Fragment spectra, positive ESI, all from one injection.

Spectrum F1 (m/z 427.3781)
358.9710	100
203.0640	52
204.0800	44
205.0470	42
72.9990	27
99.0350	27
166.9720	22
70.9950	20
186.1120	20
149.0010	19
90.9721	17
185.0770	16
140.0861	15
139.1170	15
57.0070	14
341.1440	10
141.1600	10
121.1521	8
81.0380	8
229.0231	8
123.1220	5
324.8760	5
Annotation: Composition C26H51O4+; not identified further. This scan alone may not settle the call. Some main peaks are unassigned, so the spectrum may be mixed. RT = 2.1 min

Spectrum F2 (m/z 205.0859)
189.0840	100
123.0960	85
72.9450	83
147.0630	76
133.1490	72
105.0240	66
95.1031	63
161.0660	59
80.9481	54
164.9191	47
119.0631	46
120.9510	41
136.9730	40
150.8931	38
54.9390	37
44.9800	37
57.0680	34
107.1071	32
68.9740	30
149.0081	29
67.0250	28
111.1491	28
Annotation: Ion formula probably C12H13O3+. Some main peaks are unassigned, so the spectrum may be mixed. RT = 2.0 min

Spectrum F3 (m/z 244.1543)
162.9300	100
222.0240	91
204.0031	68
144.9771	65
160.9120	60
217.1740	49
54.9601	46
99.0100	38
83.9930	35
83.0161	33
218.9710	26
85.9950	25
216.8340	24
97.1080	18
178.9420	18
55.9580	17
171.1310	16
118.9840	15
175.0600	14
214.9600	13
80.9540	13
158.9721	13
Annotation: Ion formula probably C12H22NO4+. Some main peaks are unassigned, so the spectrum may be mixed. RT = 2.0 min

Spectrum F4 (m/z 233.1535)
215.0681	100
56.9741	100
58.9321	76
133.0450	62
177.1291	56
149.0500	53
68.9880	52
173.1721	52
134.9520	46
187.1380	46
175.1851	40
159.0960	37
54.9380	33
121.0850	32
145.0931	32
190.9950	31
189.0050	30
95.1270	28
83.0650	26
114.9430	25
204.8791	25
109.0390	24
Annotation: Ion formula probably C15H21O2+. Some main peaks are unassigned, so the spectrum may be mixed. RT = 2.1 min

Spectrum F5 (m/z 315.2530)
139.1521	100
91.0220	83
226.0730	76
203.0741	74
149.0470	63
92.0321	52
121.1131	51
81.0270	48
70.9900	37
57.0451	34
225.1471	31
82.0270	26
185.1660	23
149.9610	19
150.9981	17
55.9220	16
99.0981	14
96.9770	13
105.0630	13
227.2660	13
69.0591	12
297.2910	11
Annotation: Ion formula probably C18H35O4+. Some main peaks are unassigned, so the spectrum may be mixed. RT = 2.1 min

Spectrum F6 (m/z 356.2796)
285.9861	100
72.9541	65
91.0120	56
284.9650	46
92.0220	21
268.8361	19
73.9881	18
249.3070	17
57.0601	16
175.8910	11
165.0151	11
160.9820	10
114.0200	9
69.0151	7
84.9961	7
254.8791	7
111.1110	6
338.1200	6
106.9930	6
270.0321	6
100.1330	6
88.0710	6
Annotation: Ion formula probably C20H38NO4+. Some main peaks are unassigned, so the spectrum may be mixed. RT = 2.0 min

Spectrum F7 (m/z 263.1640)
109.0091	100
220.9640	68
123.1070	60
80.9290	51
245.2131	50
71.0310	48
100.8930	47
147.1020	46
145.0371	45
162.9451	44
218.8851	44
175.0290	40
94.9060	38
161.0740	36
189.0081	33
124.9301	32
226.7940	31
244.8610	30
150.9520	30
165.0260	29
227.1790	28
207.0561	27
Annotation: Ion formula probably C16H23O3+. Some main peaks are unassigned, so the spectrum may be mixed. RT = 2.1 min

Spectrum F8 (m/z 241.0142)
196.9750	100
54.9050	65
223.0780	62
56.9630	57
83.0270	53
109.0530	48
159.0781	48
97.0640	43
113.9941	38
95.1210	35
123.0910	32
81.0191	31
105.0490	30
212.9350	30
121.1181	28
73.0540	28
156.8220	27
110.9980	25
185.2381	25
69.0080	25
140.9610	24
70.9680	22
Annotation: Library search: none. No formula scored well. RT = 2.1 min

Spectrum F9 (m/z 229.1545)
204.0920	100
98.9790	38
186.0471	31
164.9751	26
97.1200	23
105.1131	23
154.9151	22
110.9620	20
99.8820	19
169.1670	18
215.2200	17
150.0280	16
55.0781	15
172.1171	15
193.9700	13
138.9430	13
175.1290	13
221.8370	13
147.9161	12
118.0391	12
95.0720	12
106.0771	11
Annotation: Ion formula probably C11H21N2O3+. This scan alone may not settle the call. Some main peaks are unassigned, so the spectrum may be mixed. RT = 2.1 min

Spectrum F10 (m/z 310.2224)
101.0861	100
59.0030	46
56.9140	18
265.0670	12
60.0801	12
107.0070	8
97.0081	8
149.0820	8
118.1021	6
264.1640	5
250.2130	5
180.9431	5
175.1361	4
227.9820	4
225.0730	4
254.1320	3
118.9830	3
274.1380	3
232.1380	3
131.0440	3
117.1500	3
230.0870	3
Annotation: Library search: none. No formula scored well. RT = 2.0 min

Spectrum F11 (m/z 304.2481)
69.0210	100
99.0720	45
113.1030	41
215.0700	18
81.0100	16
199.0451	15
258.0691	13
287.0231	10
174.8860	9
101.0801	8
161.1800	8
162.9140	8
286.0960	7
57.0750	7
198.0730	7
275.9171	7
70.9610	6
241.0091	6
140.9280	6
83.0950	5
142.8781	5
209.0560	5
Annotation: Ion formula probably C16H34NO4+. Some main peaks are unassigned, so the spectrum may be mixed. RT = 2.1 min

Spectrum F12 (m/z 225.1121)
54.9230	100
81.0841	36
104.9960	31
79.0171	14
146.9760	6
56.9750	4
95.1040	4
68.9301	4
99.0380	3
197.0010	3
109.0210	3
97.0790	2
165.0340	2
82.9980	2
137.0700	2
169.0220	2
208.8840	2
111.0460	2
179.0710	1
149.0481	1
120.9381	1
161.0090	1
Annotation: Ion formula probably C12H17O4+. RT = 2.1 min

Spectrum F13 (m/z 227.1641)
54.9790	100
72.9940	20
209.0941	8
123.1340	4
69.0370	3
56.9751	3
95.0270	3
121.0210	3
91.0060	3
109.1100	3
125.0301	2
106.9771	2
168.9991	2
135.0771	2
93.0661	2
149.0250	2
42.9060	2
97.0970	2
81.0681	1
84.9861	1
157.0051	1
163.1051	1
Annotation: Composition C13H23O3+; not identified further. This scan alone may not settle the call. Some main peaks are unassigned, so the spectrum may be mixed. RT = 2.1 min

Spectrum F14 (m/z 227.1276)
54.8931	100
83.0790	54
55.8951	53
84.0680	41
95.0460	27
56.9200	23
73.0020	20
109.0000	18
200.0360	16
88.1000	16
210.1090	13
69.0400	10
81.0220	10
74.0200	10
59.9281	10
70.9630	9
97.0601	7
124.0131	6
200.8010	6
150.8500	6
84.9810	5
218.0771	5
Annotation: Composition C12H19O4+; not identified further. This scan alone may not settle the call. Some main peaks are unassigned, so the spectrum may be mixed. RT = 2.1 min

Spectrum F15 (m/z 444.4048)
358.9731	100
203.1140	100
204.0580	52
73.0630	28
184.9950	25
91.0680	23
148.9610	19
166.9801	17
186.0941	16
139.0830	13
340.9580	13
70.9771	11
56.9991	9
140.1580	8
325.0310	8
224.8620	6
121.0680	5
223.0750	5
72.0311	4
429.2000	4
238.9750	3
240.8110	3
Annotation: Ion formula probably C26H54NO4+. Some main peaks are unassigned, so the spectrum may be mixed. RT = 2.1 min

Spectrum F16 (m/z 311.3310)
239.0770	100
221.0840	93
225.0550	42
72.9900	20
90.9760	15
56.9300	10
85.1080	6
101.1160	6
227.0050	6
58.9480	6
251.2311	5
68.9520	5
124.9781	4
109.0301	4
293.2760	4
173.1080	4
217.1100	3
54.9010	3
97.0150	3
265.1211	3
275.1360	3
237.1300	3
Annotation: Reads as siloxane background ion. This scan alone may not settle the call. RT = 2.0 min

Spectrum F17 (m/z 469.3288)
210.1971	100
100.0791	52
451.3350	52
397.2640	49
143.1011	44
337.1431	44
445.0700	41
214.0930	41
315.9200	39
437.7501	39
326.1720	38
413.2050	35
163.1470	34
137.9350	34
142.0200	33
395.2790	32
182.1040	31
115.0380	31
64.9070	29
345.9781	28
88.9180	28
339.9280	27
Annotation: Ion formula probably C28H46NaO4+. Another ion of the same compound would help confirm this. RT = 2.1 min

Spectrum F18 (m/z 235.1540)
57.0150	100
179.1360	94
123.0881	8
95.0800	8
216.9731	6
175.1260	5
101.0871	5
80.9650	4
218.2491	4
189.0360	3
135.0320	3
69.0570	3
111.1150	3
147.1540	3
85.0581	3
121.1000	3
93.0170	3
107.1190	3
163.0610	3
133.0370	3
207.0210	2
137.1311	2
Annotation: Composition C11H23O5+; not identified further. This scan alone may not settle the call. RT = 2.1 min

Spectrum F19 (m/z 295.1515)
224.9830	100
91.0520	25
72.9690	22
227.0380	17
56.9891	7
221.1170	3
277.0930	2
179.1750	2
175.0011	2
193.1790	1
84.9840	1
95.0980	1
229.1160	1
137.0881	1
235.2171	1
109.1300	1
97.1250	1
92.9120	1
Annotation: Ion formula probably C14H24NaO5+. Another ion of the same compound would help confirm this. Some main peaks are unassigned, so the spectrum may be mixed. RT = 2.1 min

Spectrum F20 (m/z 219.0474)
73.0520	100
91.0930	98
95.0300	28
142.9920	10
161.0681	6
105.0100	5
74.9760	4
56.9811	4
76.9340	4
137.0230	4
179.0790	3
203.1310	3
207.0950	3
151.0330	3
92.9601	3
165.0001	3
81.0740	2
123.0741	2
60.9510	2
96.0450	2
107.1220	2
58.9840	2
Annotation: Ion formula probably C12H11O2S+. Another ion of the same compound would help confirm this. Some main peaks are unassigned, so the spectrum may be mixed. RT = 2.0 min

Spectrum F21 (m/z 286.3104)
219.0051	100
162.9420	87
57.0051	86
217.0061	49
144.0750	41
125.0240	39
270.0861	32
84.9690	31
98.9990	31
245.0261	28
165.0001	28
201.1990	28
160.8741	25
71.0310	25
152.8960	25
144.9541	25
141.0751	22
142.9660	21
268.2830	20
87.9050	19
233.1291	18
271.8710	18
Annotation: Ion formula probably C18H40NO+. Some main peaks are unassigned, so the spectrum may be mixed. RT = 2.0 min

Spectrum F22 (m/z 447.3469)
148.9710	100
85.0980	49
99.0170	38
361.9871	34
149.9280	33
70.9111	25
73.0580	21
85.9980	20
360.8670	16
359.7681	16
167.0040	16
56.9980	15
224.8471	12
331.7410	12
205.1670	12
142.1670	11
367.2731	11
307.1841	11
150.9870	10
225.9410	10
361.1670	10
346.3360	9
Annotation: Ion formula probably C28H47O4+. Some main peaks are unassigned, so the spectrum may be mixed. RT = 2.1 min

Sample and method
Sample origin: Homo sapiens
MS platform: Orbitrap Eclipse
Preparation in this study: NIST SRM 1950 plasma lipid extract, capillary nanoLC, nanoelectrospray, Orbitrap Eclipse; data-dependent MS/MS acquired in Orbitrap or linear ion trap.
Sample metadata: material: plasma (NIST SRM 1950 reference material); method: MS/MS in quadrupole linear ion trap
Project: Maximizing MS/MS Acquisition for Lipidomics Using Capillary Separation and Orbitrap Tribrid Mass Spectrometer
